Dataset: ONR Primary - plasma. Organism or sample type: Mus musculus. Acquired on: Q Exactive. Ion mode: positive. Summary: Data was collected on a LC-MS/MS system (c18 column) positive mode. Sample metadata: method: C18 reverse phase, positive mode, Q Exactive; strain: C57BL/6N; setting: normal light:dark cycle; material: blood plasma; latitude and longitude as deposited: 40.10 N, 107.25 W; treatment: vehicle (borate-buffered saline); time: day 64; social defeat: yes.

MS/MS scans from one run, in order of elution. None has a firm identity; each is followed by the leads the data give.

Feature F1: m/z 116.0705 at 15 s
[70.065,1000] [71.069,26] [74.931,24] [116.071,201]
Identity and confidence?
C5H10NO2+; most likely C5H9NO2 as [M+H]+. No structure assigned. Likely class: Carboxylic acids and derivatives. (p = 0.86).
Fragment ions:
70.065 = C4H8N+ (loss of CH2O2)
116.071 = C5H10NO2+ (precursor)
Candidates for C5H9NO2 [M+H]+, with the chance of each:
0.34 Proline, O=C(O)C1CCCN1
0.06 2-amino-3-methylbut-3-enoic acid, C=C(C)C(N)C(=O)O
0.05 Allylglycine, C=CCC(N)C(=O)O
0.55 something else

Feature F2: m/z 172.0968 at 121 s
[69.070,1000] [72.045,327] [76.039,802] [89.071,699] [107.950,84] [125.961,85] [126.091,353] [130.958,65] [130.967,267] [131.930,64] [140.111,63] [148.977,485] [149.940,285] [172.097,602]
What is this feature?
C8H14NO3+; most likely C8H13NO3 as [M+H]+. No structure assigned. (p = 0.77).
Fragment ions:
69.070 = C5H9+
72.045 = C3H6NO+
76.039 = C2H6NO2+ (loss of C6H8O)
126.091 = C7H12NO+ (loss of CH2O2)
172.097 = C8H14NO3+ (precursor)

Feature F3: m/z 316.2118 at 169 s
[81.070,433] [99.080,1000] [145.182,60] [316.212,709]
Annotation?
Ion formula probably C16H30NO5+. (p = 0.90).
Fragment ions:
81.070 = C6H9+
99.080 = C6H11O+
316.212 = C16H30NO5+ (precursor)

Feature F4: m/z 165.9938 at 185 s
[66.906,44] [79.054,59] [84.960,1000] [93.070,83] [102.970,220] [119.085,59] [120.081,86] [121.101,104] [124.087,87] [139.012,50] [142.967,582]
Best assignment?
Not annotated.

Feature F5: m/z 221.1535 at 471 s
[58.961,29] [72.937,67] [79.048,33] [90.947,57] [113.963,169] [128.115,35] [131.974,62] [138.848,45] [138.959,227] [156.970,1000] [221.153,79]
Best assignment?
Ion formula probably C14H21O2+. The call may need more than this one scan. Much of the strong signal is not assigned to this ion.

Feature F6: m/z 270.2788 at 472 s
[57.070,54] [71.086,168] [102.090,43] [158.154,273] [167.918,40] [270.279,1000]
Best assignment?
C17H36NO+; most likely C17H35NO as [M+H]+. No structure assigned. (p = 0.74).
Fragment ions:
57.070 = C4H9+
71.086 = C5H11+
158.154 = C9H20NO+
270.279 = C17H36NO+ (precursor)
Candidates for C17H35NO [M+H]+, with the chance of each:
0.23 N-octylnonanamide, CCCCCCCCNC(=O)CCCCCCCC
0.12 7-methyl-N-octyloctanamide, CCCCCCCCNC(=O)CCCCCC(C)C
0.04 N-dodecylpentanamide, CCCCCCCCCCCCNC(=O)CCCC
0.61 something else

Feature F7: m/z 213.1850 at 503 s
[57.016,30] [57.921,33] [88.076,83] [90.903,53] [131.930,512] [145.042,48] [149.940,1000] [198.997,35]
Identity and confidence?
Likely inorganic or metal-containing ion. (p = 0.80)

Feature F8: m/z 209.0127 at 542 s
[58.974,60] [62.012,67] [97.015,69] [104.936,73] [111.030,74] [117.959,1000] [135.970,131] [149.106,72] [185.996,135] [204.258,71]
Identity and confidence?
Likely inorganic or metal-containing ion. (p = 0.80)
